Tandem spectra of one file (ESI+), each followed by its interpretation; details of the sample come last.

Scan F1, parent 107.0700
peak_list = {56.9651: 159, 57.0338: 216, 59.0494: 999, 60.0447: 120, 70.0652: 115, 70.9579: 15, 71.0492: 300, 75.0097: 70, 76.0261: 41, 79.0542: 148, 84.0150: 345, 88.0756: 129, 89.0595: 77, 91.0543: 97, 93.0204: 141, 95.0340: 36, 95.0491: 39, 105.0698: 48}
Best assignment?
Losses from the precursor: 2 H2O to 71.0492. Fragments with one fitting formula: 89.0595 C4H9O2+, 70.0652 C4H8N+, 60.0447 C2H6NO+, 59.0494 C3H7O+. Observed at 1.1 min.

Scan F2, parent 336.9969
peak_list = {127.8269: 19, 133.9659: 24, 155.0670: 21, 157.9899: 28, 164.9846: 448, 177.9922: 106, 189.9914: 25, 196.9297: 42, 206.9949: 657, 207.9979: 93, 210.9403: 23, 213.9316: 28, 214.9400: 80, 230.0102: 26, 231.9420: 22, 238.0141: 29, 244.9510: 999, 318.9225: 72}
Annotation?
Reads as inorganic or metal-containing ion. Observed at 1.1 min.

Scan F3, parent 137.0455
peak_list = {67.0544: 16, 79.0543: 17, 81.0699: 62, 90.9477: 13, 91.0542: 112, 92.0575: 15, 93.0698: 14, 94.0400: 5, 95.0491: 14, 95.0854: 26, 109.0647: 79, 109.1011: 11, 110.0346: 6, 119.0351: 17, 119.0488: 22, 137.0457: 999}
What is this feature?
The ion is C5H5N4O+. Observed at 1.0 min.

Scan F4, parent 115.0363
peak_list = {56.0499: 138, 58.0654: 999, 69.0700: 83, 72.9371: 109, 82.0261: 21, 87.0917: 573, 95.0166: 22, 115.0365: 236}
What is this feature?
Unassigned. Observed at 1.1 min.

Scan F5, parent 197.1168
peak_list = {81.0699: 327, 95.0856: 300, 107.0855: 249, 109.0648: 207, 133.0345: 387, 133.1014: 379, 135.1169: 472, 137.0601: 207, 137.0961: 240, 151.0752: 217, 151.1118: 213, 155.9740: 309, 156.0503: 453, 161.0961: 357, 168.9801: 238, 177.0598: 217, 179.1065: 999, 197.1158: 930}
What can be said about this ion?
Tentatively Loliolide, CC1(C)CC(O)CC2(C)OC(=O)C=C12 (C11H16O3, [M+H]+). Observed at 1.0 min.
Assigned peaks: 197.1158 C11H17O3+ precursor; 179.1065 C11H15O2+ loss of H2O; 161.0961 C11H13O+ loss of 2 H2O; 151.1118 C10H15O+ loss of CH2O2; 151.0752 C9H11O2+ loss of C2H6O; 137.0961 C9H13O+ loss of C2H4O2; 137.0601 C8H9O2+ loss of C3H8O; 135.1169 C10H15+ loss of CH2O3; 133.1014 C10H13+ loss of CH2O2 + H2O; 109.0648 C7H9O+ loss of C4H8O2; 107.0855 C8H11+ loss of C3H6O3; 95.0856 C7H11+; 81.0699 C6H9+
Chance of each structure for C11H16O3 [M+H]+: Loliolide, CC1(C)CC(O)CC2(C)OC(=O)C=C12: 0.66; other: 0.34

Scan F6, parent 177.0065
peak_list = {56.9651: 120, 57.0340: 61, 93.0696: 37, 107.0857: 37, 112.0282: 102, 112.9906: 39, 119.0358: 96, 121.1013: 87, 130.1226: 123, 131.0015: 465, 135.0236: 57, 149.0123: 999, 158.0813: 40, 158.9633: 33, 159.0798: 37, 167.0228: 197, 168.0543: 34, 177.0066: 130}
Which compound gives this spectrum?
Reads as metal adduct ion. Observed at 1.1 min.

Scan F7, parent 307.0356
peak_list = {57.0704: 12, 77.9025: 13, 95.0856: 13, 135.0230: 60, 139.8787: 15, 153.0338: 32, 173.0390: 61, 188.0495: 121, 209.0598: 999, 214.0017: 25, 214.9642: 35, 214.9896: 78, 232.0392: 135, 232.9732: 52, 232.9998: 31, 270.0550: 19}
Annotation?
Formula candidates: C14H12O6P+ (50% of fragment height); C15H12ClO5+ (56% of fragment height). Losses from the precursor: H3PO4 to 209.0598. Observed at 1.1 min.

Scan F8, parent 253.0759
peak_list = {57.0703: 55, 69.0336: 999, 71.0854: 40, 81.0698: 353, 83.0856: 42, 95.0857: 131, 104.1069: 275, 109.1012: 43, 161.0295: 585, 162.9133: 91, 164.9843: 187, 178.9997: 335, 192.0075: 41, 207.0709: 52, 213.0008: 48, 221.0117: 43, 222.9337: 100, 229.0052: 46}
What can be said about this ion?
Fragments with one fitting formula: 95.0857 C7H11+, 81.0698 C6H9+, 69.0336 C4H5O+, 57.0703 C4H9+. Observed at 1.1 min.

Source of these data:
Source: Pan troglodytes
Instrument: Q Exactive
Preparation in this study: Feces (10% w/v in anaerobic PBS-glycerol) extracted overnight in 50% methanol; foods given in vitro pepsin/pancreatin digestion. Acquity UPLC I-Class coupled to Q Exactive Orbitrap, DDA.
Extract: 50% methanol
Method: LC-MS/MS, Q Exactive, DDA
Material: feces
Dataset: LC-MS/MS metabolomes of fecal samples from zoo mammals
